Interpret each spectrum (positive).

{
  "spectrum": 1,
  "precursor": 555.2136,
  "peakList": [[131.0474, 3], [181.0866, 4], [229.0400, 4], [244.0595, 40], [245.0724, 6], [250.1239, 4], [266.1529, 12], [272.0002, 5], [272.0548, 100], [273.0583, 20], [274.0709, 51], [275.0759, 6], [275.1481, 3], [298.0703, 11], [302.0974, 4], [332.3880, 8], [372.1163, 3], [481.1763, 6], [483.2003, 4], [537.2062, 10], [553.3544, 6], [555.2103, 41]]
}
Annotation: Candidate ion formulas, none certain: C24H35N4O9S+ (84% of fragment height). Retention time: 7.1 min.

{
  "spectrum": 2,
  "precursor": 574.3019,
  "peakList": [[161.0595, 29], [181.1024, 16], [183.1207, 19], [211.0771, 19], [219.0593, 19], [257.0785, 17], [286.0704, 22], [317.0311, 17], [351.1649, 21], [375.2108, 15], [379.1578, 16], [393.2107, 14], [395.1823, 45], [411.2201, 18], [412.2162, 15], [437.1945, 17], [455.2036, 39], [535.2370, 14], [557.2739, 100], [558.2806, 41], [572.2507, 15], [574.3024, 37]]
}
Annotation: Losses from the precursor: NH3 to 557.2739. Retention time: 7.0 min.

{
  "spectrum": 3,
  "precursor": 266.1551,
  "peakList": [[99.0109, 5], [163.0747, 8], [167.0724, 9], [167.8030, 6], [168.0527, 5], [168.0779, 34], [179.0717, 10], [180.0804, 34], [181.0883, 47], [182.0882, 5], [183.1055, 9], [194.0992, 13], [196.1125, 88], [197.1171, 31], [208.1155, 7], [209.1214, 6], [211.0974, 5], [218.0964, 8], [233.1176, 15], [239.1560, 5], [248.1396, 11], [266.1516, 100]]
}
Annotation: Candidate ion formulas, none certain: C18H20NO+ (33% of fragment height). The first would be C18H19NO as [M+H]+. If C18H20NO+: peaks explained: 218.0964 C16H12N+, 196.1125 C14H14N+, 180.0804 C13H10N+. Retention time: 7.1 min.

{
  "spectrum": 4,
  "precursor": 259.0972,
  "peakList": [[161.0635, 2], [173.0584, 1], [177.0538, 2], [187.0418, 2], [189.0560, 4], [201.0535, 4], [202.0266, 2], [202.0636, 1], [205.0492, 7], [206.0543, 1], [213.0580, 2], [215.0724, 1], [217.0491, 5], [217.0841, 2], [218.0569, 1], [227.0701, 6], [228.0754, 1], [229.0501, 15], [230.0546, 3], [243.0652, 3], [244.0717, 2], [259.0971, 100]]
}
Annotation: Ion C15H15O4+, likely [M+H]+ of C15H14O4; structure open. This scan alone may not settle the call. Retention time: 6.9 min.
Assigned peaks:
- 259.0971 C15H15O4+ precursor
- 243.0652 C14H11O4+ (loss of CH4)
- 229.0501 C13H9O4+ (loss of C2H6)
- 227.0701 C14H11O3+ (loss of CH4O)
- 217.0491 C12H9O4+ (loss of C3H6)
- 205.0492 C11H9O4+ (loss of C4H6)
- 202.0266 C11H6O4+•
Chance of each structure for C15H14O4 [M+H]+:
- Xanthoxyletin, COc1c2c(cc3oc(=O)ccc13)OC(C)(C)C=C2: 0.07
- 5-Methoxyseselin, COc1cc2c(c3oc(=O)ccc13)C=CC(C)(C)O2: 0.06
- Alloxanthoxyletin, COc1cc2oc(=O)ccc2c2c1C=CC(C)(C)O2: 0.05
- something else: 0.82

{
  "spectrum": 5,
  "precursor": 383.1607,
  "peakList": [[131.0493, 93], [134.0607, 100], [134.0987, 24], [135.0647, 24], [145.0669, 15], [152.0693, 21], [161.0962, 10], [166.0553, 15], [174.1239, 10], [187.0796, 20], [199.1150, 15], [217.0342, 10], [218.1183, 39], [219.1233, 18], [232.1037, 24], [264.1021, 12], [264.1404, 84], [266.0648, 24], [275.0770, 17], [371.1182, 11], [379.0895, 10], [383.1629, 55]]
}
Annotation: Best ion formula, uncertain: C21H23N2O5+. Retention time: 7.2 min.

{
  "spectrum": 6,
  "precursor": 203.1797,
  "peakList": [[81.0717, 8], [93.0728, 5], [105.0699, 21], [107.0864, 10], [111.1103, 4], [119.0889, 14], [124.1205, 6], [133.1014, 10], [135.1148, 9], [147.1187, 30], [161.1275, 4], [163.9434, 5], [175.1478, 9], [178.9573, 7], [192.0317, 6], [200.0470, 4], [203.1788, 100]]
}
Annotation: The ion is C15H23+. Retention time: 6.9 min.

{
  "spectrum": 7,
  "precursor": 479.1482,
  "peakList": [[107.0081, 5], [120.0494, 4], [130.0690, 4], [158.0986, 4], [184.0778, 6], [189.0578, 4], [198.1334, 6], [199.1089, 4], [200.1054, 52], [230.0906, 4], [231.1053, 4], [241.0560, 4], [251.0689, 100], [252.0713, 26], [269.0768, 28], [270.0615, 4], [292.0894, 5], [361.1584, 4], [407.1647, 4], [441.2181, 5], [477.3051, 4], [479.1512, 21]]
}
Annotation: The ion is C28H24NaO6+. This scan alone may not settle the call. Retention time: 7.0 min.
Assigned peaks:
- 479.1512 C28H24NaO6+ precursor
- 251.0689 C14H12NaO3+
- 199.1089 C12H16NaO+

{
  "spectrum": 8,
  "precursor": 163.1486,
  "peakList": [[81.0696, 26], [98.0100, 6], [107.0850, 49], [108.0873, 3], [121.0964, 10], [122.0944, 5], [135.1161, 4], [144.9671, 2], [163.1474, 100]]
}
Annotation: The ion is C12H19+. This scan alone may not settle the call. Retention time: 7.1 min.
Assigned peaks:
- 163.1474 C12H19+ precursor
- 135.1161 C10H15+ (loss of C2H4)
- 107.0850 C8H11+ (loss of C4H8)
- 81.0696 C6H9+ (loss of C6H10)

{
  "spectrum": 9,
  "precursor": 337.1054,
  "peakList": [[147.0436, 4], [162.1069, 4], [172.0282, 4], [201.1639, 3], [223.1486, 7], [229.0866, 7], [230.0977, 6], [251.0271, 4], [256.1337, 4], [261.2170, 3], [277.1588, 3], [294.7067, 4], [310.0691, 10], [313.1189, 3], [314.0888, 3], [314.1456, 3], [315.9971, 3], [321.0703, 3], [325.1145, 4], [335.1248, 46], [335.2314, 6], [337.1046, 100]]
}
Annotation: Best ion formula, uncertain: C18H18NaO5+. This scan alone may not settle the call. Retention time: 6.9 min.

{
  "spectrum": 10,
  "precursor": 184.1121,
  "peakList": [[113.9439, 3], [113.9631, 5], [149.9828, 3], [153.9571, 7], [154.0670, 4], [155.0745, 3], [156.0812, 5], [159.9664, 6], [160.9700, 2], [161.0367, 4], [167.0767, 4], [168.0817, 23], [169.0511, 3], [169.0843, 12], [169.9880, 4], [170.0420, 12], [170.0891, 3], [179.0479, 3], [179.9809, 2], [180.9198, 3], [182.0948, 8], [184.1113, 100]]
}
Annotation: Best ion formula, uncertain: C13H14N+. Retention time: 6.9 min.

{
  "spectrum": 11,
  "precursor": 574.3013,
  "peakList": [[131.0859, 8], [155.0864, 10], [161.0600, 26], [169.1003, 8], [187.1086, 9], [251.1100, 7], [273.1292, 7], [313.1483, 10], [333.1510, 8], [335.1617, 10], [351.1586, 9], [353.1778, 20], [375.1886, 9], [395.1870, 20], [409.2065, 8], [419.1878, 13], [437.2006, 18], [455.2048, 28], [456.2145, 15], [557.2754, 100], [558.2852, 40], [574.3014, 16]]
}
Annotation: Losses from the precursor: NH3 to 557.2754. By mass alone: 155.0864 C12H11+, 131.0859 C10H11+. Retention time: 7.0 min.

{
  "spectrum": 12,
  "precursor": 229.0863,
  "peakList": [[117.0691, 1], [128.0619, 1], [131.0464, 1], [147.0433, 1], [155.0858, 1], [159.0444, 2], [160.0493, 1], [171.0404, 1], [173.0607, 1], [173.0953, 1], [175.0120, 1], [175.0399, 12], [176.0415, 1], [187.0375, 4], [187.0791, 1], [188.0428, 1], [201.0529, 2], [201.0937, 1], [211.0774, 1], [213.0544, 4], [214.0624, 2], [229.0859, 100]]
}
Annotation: Ion C14H13O3+, likely [M+H]+ of C14H12O3; structure open. Likely class: Coumarins and derivatives. This scan alone may not settle the call. Retention time: 7.1 min.
Assigned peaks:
- 229.0859 C14H13O3+ precursor
- 214.0624 C13H10O3+•
- 213.0544 C13H9O3+ (loss of CH4)
- 175.0399 C10H7O3+ (loss of C4H6)
- 173.0607 C11H9O2+ (loss of C3H4O)
- 159.0444 C10H7O2+ (loss of C4H6O)
- 155.0858 C12H11+ (loss of C2H2O3)
- 117.0691 C9H9+
Chance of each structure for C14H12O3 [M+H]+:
- Seselin, CC1(C)C=Cc2c(ccc3ccc(=O)oc23)O1: 0.08
- angenomalin, C=C(C)C1Cc2c(ccc3ccc(=O)oc23)O1: 0.07
- something else: 0.85

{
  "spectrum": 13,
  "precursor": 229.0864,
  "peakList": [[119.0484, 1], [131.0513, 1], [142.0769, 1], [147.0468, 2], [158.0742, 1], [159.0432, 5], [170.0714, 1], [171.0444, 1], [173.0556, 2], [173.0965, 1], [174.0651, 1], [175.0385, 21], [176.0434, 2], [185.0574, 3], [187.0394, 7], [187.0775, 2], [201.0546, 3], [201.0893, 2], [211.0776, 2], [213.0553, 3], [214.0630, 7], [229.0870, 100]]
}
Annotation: Ion C14H13O3+, likely [M+H]+ of C14H12O3; structure open. Likely class: Coumarins and derivatives. This scan alone may not settle the call. Retention time: 7.1 min.
Assigned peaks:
- 229.0870 C14H13O3+ precursor
- 214.0630 C13H10O3+•
- 213.0553 C13H9O3+ (loss of CH4)
- 201.0546 C12H9O3+ (loss of C2H4)
- 187.0394 C11H7O3+ (loss of C3H6)
- 175.0385 C10H7O3+ (loss of C4H6)
- 173.0965 C12H13O+ (loss of C2O2)
- 171.0444 C11H7O2+ (loss of C3H6O)
- 119.0484 C8H7O+
Chance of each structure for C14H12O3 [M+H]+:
- Seselin, CC1(C)C=Cc2c(ccc3ccc(=O)oc23)O1: 0.08
- angenomalin, C=C(C)C1Cc2c(ccc3ccc(=O)oc23)O1: 0.07
- something else: 0.85

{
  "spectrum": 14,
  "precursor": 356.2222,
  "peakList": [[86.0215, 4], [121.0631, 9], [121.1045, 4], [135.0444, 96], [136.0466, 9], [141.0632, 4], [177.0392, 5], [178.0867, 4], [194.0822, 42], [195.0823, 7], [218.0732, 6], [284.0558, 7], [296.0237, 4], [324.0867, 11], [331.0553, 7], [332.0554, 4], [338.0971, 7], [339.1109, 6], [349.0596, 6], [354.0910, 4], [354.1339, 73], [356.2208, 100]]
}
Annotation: Best ion formula, uncertain: C22H30NO3+. This scan alone may not settle the call. Retention time: 7.0 min.
Assigned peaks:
- 356.2208 C22H30NO3+ precursor
- 194.0822 C10H12NO3+
- 178.0867 C10H12NO2+
- 135.0444 C8H7O2+

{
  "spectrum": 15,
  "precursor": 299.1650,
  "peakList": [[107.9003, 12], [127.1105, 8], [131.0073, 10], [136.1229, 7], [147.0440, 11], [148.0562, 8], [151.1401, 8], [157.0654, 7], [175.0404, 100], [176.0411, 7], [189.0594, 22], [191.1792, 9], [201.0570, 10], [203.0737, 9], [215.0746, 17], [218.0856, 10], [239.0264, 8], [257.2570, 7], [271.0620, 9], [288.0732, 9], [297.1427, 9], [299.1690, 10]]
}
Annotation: The ion is C19H23O3+. Retention time: 7.0 min.

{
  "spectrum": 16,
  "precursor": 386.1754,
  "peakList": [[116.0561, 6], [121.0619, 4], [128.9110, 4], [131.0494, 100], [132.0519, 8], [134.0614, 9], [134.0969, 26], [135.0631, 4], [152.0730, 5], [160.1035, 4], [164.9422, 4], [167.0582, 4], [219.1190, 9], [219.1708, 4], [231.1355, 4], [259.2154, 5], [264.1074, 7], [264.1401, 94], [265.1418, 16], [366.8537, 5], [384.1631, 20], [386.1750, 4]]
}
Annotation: Best ion formula, uncertain: C25H24NO3+. Another ion of the same compound would help confirm this. Retention time: 7.2 min.

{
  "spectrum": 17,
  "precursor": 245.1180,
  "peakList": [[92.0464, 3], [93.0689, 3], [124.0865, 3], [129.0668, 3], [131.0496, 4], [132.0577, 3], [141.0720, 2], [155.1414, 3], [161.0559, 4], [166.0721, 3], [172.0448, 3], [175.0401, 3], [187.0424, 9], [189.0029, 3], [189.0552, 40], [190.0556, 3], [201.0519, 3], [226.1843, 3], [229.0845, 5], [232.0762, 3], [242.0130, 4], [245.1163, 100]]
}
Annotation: [M+H]+ of C15H16O3; a weak lead is Osthole, COc1ccc2ccc(=O)oc2c1CC=C(C)C or something close to it. Likely class: Coumarins and derivatives. Retention time: 6.9 min.
Assigned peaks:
- 245.1163 C15H17O3+ precursor
- 189.0552 C11H9O3+ (loss of C4H8)
- 175.0401 C10H7O3+ (loss of C5H10)
- 131.0496 C9H7O+
Chance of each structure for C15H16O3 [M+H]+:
- Osthole, COc1ccc2ccc(=O)oc2c1CC=C(C)C: 0.34
- something else: 0.66

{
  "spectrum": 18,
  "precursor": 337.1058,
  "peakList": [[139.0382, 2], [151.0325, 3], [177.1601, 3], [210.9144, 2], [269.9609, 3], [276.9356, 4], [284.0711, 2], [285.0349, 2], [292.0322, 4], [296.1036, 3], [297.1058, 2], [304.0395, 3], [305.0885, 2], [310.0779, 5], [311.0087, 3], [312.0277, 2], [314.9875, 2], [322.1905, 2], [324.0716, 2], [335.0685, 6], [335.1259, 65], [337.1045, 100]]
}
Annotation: Best ion formula, uncertain: C18H18NaO5+. Another ion of the same compound would help confirm this. Retention time: 7.0 min.

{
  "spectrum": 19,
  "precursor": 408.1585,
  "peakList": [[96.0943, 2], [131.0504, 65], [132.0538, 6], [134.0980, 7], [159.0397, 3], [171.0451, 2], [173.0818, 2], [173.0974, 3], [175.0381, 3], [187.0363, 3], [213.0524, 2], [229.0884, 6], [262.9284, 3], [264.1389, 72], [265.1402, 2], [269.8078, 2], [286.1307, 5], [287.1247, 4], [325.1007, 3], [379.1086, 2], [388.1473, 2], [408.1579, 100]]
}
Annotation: Ion C25H23NNaO3+, likely [M+Na]+ of C25H23NO3; structure open. Another ion of the same compound would help confirm this. Retention time: 7.1 min.
Assigned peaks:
- 408.1579 C25H23NNaO3+ precursor
- 264.1389 C18H18NO+

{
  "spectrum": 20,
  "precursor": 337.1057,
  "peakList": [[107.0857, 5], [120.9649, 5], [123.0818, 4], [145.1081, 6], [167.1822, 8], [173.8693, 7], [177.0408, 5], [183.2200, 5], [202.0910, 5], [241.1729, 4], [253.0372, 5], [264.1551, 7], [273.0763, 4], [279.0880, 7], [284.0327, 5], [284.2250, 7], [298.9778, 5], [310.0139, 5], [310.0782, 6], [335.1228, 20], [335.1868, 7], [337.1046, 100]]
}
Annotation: Best ion formula, uncertain: C18H18NaO5+. Another ion of the same compound would help confirm this. Retention time: 6.9 min.

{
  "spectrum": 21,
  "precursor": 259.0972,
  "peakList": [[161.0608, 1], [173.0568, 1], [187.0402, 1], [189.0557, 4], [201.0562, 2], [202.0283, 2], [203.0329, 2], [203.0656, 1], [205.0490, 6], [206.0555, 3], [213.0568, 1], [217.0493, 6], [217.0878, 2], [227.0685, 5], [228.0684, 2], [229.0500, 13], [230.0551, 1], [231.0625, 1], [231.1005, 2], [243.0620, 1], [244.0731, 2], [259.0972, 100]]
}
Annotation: The ion is C15H15O4+. This scan alone may not settle the call. Retention time: 6.9 min.
Assigned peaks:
- 259.0972 C15H15O4+ precursor
- 244.0731 C14H12O4+•
- 229.0500 C13H9O4+ (loss of C2H6)
- 217.0493 C12H9O4+ (loss of C3H6)
- 205.0490 C11H9O4+ (loss of C4H6)
- 189.0557 C11H9O3+ (loss of C4H6O)
- 187.0402 C11H7O3+ (loss of C4H8O)
- 161.0608 C10H9O2+ (loss of C5H6O2)

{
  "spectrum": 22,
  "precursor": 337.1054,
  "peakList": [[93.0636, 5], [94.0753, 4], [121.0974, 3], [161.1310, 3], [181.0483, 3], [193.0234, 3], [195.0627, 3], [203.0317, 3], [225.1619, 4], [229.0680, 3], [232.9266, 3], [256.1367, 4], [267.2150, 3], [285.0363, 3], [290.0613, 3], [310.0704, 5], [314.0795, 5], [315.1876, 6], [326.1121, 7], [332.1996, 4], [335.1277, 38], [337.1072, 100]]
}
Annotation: Best ion formula, uncertain: C18H18NaO5+. Retention time: 6.9 min.

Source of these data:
Organism or sample type: Citrus sinensis
Acquired on: maXis 4G
Preparation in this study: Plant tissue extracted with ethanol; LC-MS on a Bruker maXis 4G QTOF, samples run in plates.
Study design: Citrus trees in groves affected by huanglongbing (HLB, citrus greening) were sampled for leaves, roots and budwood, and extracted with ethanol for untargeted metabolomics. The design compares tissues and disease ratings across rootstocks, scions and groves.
Health: Unclassified
Genotype: rootstock: Swingle
Hlb disease rating: 2.5
Strain: Valencia
Material: Roots
Title: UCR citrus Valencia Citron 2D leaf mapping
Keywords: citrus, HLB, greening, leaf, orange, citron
